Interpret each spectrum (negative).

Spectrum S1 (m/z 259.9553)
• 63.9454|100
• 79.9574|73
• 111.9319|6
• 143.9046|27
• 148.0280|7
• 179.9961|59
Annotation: Reads as inorganic or metal-containing ion. (p = 0.80). tR 0.3 min.

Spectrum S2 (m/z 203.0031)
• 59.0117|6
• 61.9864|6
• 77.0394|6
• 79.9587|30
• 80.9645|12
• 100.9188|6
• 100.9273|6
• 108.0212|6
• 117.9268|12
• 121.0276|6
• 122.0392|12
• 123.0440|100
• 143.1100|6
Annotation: Composition C7H7O5S-; not identified further. This scan alone may not settle the call. (p = 0.96). tR 0.3 min.
Assigned peaks: 77.0394 C6H5- | 123.0440 C7H7O2- loss of SO3

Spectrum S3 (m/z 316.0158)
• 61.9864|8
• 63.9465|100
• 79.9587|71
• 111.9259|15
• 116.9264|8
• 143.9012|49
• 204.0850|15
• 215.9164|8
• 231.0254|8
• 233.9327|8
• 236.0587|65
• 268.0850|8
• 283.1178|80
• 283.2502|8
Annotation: Reads as inorganic or metal-containing ion. (p = 0.80). tR 0.3 min.

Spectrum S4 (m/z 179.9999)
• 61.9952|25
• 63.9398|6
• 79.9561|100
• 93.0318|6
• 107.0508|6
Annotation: Reads as inorganic or metal-containing ion. (p = 0.80) The spectrum may be mixed. tR 0.3 min.

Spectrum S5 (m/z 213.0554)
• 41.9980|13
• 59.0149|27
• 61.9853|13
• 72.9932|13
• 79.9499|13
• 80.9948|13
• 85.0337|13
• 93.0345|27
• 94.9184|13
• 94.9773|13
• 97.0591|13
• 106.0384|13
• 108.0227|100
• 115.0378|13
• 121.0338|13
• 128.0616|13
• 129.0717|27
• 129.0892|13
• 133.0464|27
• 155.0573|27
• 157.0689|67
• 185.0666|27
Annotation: Tentative composition C13H9O3-. Some main peaks are unassigned, so the spectrum may be mixed. The spectrum may be mixed. tR 0.1 min.

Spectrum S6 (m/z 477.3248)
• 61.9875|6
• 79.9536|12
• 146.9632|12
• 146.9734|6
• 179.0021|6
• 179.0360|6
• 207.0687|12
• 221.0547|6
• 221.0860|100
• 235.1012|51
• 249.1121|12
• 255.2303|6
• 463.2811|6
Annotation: Tentative composition C28H45O6-. This scan alone may not settle the call. Some main peaks are unassigned, so the spectrum may be mixed. tR 0.3 min.

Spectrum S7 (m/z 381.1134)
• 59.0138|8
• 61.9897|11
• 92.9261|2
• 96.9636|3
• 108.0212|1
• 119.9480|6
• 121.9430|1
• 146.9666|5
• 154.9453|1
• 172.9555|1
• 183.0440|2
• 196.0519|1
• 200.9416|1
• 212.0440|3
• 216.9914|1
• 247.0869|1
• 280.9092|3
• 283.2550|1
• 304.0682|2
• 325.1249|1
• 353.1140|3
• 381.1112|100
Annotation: Small ions: 59.0138 C2H3O2-. No formula scored well. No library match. The spectrum may be mixed. tR 0.1 min.

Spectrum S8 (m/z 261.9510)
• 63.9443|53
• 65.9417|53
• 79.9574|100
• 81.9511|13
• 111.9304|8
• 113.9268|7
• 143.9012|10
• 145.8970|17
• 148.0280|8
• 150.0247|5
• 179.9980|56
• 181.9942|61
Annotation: Reads as inorganic or metal-containing ion. (p = 0.80). tR 0.3 min.

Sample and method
Source: Homo sapiens
MS platform: ABI Sciex 6600 TripleTOF
Sample metadata: strain: PLC/PRF/5 (PLC) hepatocellular carcinoma cell line; genotype: wild type; material: Cultured cells; chromatography: HILIC; ACQUITY UPLC BEH Amide (100 x 2.1mm,1.7um)
Title: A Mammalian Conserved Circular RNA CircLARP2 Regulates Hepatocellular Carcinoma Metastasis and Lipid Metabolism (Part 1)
